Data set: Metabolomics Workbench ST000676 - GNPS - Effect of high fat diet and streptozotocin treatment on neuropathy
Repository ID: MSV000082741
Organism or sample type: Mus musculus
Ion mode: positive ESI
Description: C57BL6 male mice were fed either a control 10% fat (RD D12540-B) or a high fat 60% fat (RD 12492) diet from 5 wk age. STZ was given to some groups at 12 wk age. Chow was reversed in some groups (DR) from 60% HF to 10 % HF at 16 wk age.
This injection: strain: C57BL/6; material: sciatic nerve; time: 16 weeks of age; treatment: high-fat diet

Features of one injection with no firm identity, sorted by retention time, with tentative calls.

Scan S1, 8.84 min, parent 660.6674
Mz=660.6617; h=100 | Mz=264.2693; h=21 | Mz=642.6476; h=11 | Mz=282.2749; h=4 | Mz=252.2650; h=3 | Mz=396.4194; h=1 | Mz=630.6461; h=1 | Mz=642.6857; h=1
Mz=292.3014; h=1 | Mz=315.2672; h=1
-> The ion is C44H86NO2+. Class: Sphingolipids. A better scan would help confirm this. (p = 0.97).
Fragment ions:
  m/z 660.6617 precursor
  m/z 396.4194 C26H54NO+
  m/z 264.2693 C18H34N+

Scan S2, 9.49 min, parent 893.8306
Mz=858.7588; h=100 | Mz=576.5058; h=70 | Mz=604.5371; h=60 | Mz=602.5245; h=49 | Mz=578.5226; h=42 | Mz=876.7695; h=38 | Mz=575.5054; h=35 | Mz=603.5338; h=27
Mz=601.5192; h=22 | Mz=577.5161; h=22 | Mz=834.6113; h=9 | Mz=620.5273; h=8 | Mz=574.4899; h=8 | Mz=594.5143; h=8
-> Tentative composition C55H109N2O6+. This ion alone may not settle the call.

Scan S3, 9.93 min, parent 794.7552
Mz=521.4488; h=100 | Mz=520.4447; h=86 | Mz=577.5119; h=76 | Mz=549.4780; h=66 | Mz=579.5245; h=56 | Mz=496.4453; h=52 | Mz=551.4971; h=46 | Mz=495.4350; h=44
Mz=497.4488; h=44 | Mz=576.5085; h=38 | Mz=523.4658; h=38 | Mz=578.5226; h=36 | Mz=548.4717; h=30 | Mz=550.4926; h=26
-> Tentative composition C50H100NO5+.

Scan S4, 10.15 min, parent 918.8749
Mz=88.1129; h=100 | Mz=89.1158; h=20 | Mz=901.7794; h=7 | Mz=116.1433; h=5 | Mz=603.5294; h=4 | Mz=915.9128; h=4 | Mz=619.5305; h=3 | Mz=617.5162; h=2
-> Tentative composition C59H114NO5+. What was isolated is the M+2 isotope of that ion. (p = 0.52)

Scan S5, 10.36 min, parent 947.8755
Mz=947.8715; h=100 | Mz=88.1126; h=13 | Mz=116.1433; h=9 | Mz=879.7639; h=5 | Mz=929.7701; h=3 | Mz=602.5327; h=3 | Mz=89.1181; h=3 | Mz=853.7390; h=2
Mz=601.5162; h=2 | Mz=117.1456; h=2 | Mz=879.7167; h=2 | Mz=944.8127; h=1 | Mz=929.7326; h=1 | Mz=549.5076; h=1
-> Tentative composition C59H115N2O6+. This ion alone may not settle the call. (p = 0.53).
Fragment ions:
  m/z 947.8715 precursor
  m/z 602.5327 C35H72NO6+
  m/z 601.5162 C34H69N2O6+
  m/z 116.1433 C7H18N+
  m/z 88.1126 C5H14N+

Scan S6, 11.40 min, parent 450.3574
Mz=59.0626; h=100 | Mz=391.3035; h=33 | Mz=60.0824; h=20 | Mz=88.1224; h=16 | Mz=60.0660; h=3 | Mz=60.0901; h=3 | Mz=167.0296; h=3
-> Tentative composition C27H48NO4+.

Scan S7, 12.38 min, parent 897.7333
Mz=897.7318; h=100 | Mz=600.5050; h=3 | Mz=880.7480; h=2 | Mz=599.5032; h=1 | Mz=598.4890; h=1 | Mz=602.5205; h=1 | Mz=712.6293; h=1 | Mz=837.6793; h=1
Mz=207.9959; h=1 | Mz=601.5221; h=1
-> Tentative composition C55H102KO6+. This ion alone may not settle the call.
